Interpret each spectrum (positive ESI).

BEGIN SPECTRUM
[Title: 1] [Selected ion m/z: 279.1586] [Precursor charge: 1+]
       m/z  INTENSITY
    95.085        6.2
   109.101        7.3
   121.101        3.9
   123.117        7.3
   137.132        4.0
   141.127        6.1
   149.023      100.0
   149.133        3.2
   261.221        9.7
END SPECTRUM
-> C16H23O4+; most likely C16H22O4 as [M+H]+. No structure assigned. Likely class: Benzene and substituted derivatives. Observed at 18.3 min.
Possible structures for C16H22O4 [M+H]+ (probability): Dibutyl phthalate, CCCCOC(=O)c1ccccc1C(=O)OCCCC, p=0.20; Diisobutyl phthalate, CC(C)COC(=O)c1ccccc1C(=O)OCC(C)C, p=0.11; MEHP, CCCCC(CC)COC(=O)c1ccccc1C(=O)O, p=0.06; Octyl hydrogen phthalate, CCCCCCCCOC(=O)c1ccccc1C(=O)O, p=0.04; other, p=0.59
Assigned peaks: 95.085 C7H11+; 109.101 C8H13+; 123.117 C9H15+; 137.132 C10H17+; 141.127 C9H17O+; 149.023 C8H5O3+

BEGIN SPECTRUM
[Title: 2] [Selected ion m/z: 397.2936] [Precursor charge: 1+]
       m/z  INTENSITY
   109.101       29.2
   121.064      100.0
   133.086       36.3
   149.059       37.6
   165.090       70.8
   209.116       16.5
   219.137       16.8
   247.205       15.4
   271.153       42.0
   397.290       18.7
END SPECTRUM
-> Tentatively nonoxynol 4, CCCCCCCCCc1ccc(OCCOCCOCCOCCO)cc1 or a related isomer (C23H40O5, [M+H]+). Observed at 18.4 min.
Possible structures for C23H40O5 [M+H]+ (probability): nonoxynol 4, CCCCCCCCCc1ccc(OCCOCCOCCOCCO)cc1, p=0.08; CCCCCCC(C)(C)c1ccc(OCCOCCOCCOCCO)cc1, p=0.06; other, p=0.86
Assigned peaks: 109.101 C8H13+; 121.064 C8H9O+; 149.059 C9H9O2+; 165.090 C10H13O2+; 209.116 C12H17O3+; 247.205 C17H27O+; 271.153 C14H23O5+; 397.290 precursor

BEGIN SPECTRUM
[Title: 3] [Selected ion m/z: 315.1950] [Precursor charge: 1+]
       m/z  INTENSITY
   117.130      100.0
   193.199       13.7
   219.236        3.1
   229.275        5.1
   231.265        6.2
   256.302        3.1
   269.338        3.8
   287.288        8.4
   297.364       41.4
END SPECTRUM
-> Ion formula C20H27O3+; adduct and structure open. A better scan would help confirm this. Much of the strong signal is not assigned to this ion. Observed at 18.4 min.

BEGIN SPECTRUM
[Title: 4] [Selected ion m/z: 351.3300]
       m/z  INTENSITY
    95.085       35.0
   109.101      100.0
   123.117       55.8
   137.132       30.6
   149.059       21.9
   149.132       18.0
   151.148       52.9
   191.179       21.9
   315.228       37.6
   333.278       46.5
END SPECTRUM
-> Low-mass fragments fit 151.148 C11H19+, 149.132 C11H17+, 137.132 C10H17+, 123.117 C9H15+, 109.101 C8H13+, 95.085 C7H11+. Observed at 18.4 min.

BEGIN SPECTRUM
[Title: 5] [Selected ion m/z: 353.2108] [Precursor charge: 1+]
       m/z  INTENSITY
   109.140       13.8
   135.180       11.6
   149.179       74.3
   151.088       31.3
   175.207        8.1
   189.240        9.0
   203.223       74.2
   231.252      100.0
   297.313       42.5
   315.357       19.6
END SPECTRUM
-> Ion formula C23H29O3+; adduct and structure open. A better scan would help confirm this. Much of the strong signal is not assigned to this ion. Observed at 18.5 min.

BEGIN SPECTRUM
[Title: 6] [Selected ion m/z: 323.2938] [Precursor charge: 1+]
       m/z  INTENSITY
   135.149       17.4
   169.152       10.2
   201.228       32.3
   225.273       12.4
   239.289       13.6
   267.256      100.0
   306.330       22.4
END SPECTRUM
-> Ion formula C21H39O2+; adduct and structure open. A better scan would help confirm this. Much of the strong signal is not assigned to this ion. Observed at 18.6 min.

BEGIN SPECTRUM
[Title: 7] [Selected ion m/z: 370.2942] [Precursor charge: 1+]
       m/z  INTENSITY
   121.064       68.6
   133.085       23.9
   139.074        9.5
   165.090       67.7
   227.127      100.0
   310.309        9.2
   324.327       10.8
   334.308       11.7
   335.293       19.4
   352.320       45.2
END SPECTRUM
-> Ranked ion formulas (unconfirmed): C21H40NO4+ (56% of fragment height). Assuming C21H40NO4+: assigned ions: 227.127 C12H19O4+, 165.090 C10H13O2+, 139.074 C8H11O2+, 121.064 C8H9O+. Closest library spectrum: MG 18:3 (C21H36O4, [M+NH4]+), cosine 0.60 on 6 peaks; too weak to name it. Observed at 18.6 min.

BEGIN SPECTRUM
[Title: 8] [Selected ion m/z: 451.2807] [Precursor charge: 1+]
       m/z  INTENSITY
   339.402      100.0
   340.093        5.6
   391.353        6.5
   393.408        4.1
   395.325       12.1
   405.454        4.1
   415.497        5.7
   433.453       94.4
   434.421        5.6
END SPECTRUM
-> Ion formula probably C22H44O7P+. A better scan would help confirm this. Much of the strong signal is not assigned to this ion. Observed at 18.7 min.

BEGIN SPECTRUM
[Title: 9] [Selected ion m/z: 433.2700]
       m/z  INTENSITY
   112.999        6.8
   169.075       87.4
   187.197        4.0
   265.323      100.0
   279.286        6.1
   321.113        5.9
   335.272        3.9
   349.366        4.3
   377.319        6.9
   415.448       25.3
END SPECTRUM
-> Ion formula probably C22H42O6P+. This ion alone may not settle the call. Much of the strong signal is not assigned to this ion. Observed at 18.7 min.

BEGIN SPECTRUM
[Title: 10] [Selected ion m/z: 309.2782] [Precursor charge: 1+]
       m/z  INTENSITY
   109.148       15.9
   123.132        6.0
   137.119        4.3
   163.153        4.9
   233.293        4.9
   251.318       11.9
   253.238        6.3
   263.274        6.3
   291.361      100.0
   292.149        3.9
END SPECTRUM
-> Ion formula probably C20H37O2+. Much of the strong signal is not assigned to this ion. Observed at 18.8 min.

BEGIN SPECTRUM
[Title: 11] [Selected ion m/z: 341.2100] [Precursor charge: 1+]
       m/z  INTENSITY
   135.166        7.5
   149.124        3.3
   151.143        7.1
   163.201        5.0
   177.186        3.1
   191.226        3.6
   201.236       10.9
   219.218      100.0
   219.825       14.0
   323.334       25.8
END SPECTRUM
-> Ion formula C22H29O3+; adduct and structure open. A better scan would help confirm this. Much of the strong signal is not assigned to this ion. Observed at 18.8 min.

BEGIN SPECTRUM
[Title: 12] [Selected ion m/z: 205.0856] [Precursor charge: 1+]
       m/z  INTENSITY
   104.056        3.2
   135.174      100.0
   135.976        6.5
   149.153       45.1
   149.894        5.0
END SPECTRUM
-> Ion formula probably C12H13O3+. A better scan would help confirm this. Much of the strong signal is not assigned to this ion. Observed at 18.8 min.

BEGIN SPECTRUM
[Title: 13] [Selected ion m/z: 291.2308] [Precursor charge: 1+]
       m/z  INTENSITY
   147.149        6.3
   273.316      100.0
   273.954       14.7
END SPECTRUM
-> Ion formula C19H31O2+; adduct and structure open. A better scan would help confirm this. Much of the strong signal is not assigned to this ion. Observed at 18.9 min.

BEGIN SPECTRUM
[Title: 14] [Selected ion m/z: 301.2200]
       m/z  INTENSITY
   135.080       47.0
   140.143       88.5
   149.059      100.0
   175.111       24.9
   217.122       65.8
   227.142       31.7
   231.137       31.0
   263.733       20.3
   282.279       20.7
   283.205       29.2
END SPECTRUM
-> No confident match or formula. Observed at 18.9 min.

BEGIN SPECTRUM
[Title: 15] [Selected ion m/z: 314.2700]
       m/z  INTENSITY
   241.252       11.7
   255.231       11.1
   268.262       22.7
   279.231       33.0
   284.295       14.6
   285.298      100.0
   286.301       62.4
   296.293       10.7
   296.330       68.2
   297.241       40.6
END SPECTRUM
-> Ion formula probably C18H36NO3+. Observed at 18.9 min.

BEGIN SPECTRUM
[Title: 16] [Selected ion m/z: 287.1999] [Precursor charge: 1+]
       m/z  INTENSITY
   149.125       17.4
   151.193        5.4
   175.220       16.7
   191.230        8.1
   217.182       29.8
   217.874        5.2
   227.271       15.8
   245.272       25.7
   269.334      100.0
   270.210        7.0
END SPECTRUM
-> Ion formula C19H27O2+; adduct and structure open. A better scan would help confirm this. Much of the strong signal is not assigned to this ion. Observed at 18.9 min.

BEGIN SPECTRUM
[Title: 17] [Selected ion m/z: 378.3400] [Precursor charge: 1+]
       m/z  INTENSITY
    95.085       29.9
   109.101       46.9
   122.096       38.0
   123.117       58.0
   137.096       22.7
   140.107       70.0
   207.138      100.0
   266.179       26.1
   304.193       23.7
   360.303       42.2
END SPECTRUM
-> Low-mass fragments fit 123.117 C9H15+, 122.096 C8H12N+, 109.101 C8H13+, 95.085 C7H11+. Observed at 18.9 min.

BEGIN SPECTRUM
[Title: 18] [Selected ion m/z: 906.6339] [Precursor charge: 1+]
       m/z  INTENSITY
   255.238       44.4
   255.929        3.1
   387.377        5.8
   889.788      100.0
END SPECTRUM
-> Ion formula probably C44H92NO17+. A better scan would help confirm this. Much of the strong signal is not assigned to this ion. Observed at 19.0 min.

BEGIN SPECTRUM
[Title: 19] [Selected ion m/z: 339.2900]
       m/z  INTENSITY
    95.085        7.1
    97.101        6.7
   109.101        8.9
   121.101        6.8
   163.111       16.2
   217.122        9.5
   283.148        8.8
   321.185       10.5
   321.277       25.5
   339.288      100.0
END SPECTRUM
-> Ion formula probably C21H39O3+. Observed at 19.1 min.
Assigned peaks: 95.085 C7H11+; 97.101 C7H13+; 109.101 C8H13+; 121.101 C9H13+; 163.111 C11H15O+; 321.277 C21H37O2+; 339.288 precursor

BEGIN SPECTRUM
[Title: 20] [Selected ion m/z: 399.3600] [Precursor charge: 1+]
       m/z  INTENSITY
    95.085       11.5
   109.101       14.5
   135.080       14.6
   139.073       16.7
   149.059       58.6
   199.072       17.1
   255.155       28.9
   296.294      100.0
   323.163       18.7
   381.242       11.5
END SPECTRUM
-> Ion formula probably C28H47O+. This spectrum alone may not be enough to confirm it. Much of the strong signal is not assigned to this ion. Observed at 19.1 min.

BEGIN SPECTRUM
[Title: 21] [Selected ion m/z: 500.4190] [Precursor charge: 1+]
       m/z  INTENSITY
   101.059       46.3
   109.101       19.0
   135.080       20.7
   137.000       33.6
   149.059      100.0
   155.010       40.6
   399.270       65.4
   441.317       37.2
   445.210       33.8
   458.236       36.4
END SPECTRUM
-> Low-mass fragments fit 109.101 C8H13+. Observed at 19.1 min.

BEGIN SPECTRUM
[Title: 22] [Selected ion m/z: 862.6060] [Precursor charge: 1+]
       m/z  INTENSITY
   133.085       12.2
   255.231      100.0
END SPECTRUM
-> Likely CCCCCCCCCCCCCC(=O)OCCOCCOCCOCCOCCOCCOCCOCCOCCOCCOCCOCCOCCOCCO or a close isomer (C42H84O16, [M+NH4]+). Likely class: Fatty Acyls. Observed at 19.1 min.
Possible structures for C42H84O16 [M+NH4]+ (probability): CCCCCCCCCCCCCC(=O)OCCOCCOCCOCCOCCOCCOCCOCCOCCOCCOCCOCCOCCOCCO, p=0.76; other, p=0.24
Assigned peaks: 133.085 C6H13O3+; 255.231 C16H31O2+

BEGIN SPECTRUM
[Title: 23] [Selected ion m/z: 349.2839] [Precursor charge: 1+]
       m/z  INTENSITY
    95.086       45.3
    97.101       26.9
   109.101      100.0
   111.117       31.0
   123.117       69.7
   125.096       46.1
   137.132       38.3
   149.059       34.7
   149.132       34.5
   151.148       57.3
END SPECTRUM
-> Low-mass fragments fit 151.148 C11H19+, 149.132 C11H17+, 137.132 C10H17+, 123.117 C9H15+, 111.117 C8H15+, 109.101 C8H13+, 97.101 C7H13+, 95.086 C7H11+. Ranked ion formulas (unconfirmed): C21H37N2O2+ (96% of fragment height). Observed at 19.2 min.

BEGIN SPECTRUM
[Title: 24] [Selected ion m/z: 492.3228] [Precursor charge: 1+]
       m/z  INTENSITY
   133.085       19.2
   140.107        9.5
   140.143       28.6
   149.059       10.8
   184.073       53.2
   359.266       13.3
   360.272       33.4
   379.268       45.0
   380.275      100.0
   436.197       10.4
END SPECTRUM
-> Ion formula probably C28H47NO4P+. A better scan would help confirm this. Observed at 19.3 min.

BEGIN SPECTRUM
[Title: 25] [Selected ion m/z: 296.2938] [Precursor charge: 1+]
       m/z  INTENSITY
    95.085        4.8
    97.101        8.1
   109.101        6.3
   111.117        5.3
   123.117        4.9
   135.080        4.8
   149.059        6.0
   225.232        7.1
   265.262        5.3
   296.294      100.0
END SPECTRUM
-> C19H38NO+; most likely C19H34O as [M+NH4]+. No structure assigned. Observed at 19.3 min.

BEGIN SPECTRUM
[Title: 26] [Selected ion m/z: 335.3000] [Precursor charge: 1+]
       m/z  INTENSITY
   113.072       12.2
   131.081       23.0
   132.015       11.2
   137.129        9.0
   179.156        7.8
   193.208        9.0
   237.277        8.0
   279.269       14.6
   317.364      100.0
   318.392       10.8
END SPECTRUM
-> Low-mass fragments fit 131.081 C5H11N2O2+, 113.072 C5H9N2O+. Observed at 19.3 min.

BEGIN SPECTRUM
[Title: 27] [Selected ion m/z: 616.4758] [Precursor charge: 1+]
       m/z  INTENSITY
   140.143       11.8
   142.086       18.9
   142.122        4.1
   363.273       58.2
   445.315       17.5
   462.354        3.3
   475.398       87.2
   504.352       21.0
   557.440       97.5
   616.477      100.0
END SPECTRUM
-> Low-mass fragments fit 140.143 C9H18N+. Ranked ion formulas (unconfirmed): C34H66NO8+ (91% of fragment height). Observed at 19.3 min.

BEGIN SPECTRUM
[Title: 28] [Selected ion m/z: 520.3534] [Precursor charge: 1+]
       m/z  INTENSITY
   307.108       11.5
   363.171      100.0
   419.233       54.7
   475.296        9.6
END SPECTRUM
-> [M+NH4]+ of C30H47O4P; best candidate, uncertain: bis(2,4-ditert-butylphenyl) ethyl phosphate, CCOP(=O)(Oc1ccc(C(C)(C)C)cc1C(C)(C)C)Oc1ccc(C(C)(C)C)cc1C(C)(C)C. Observed at 19.3 min.
Possible structures for C30H47O4P [M+NH4]+ (probability): bis(2,4-ditert-butylphenyl) ethyl phosphate, CCOP(=O)(Oc1ccc(C(C)(C)C)cc1C(C)(C)C)Oc1ccc(C(C)(C)C)cc1C(C)(C)C, p=0.63; other, p=0.37
Assigned peaks: 307.108 C16H20O4P+; 363.171 C20H28O4P+; 419.233 C24H36O4P+; 475.296 C28H44O4P+

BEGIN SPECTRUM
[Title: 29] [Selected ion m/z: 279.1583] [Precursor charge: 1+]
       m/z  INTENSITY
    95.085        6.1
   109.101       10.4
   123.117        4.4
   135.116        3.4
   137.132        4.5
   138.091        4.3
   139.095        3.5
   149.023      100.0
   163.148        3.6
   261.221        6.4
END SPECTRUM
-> C16H23O4+; most likely C16H22O4 as [M+H]+. No structure assigned. Likely class: Benzene and substituted derivatives. Observed at 19.4 min.
Possible structures for C16H22O4 [M+H]+ (probability): Dibutyl phthalate, CCCCOC(=O)c1ccccc1C(=O)OCCCC, p=0.30; Diisobutyl phthalate, CC(C)COC(=O)c1ccccc1C(=O)OCC(C)C, p=0.07; MEHP, CCCCC(CC)COC(=O)c1ccccc1C(=O)O, p=0.05; other, p=0.58
Assigned peaks: 95.085 C7H11+; 109.101 C8H13+; 123.117 C9H15+; 137.132 C10H17+; 149.023 C8H5O3+

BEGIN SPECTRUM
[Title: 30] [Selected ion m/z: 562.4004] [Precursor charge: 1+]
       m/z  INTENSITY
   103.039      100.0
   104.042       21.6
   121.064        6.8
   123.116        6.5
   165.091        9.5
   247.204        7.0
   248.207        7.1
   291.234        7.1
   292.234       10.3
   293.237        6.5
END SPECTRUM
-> Low-mass fragments fit 123.116 C9H15+, 103.039 C4H7O3+. Observed at 19.4 min.

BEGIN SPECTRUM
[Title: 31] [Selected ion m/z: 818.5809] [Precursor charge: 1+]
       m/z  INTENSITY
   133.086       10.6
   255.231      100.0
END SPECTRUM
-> Likely CCCCCCCCCCCCCC(=O)OCCOCCOCCOCCOCCOCCOCCOCCOCCOCCOCCOCCOCCO or a close isomer (C40H80O15, [M+NH4]+). Likely class: Fatty Acyls. Observed at 19.4 min.
Possible structures for C40H80O15 [M+NH4]+ (probability): CCCCCCCCCCCCCC(=O)OCCOCCOCCOCCOCCOCCOCCOCCOCCOCCOCCOCCOCCO, p=0.77; other, p=0.23
Assigned peaks: 133.086 C6H13O3+; 255.231 C16H31O2+

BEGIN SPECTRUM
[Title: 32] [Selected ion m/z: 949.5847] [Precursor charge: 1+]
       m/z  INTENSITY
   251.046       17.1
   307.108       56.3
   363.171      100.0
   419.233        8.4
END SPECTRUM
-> Ion formula probably C56H87O8P2+. Observed at 19.4 min.
Possible structures for C28H43O4P [2M+H]+ (probability): bis(2,4-ditert-butylphenyl) hydrogen phosphate, CC(C)(C)c1ccc(OP(=O)(O)Oc2ccc(C(C)(C)C)cc2C(C)(C)C)c(C(C)(C)C)c1, p=0.30; other, p=0.70
Assigned peaks: 251.046 C12H12O4P+

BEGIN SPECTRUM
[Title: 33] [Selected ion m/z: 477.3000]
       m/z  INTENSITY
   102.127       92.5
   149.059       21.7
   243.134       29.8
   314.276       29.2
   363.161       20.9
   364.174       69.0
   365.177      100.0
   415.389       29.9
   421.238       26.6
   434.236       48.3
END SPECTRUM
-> Losses from the precursor: C4H8 to 421.238. Low-mass fragments fit 102.127 C6H16N+. Observed at 19.5 min.

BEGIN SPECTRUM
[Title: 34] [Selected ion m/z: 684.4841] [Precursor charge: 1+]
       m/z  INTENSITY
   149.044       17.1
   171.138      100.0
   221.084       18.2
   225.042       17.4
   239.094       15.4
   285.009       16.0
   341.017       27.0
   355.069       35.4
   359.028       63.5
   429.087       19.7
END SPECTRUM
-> Likely siloxane background ion. Observed at 19.5 min.

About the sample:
Sample origin: Homo sapiens
Instrument: LTQ Orbitrap Velos
Study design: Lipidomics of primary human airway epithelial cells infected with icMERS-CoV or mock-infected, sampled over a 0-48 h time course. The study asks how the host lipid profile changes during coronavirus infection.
Run details: treatment: mock infection; material: primary human airway epithelial cells; method: lipidomics LC-MS/MS positive mode, HSS T3 column, LTQ Orbitrap Velos; time: 0 h
Project: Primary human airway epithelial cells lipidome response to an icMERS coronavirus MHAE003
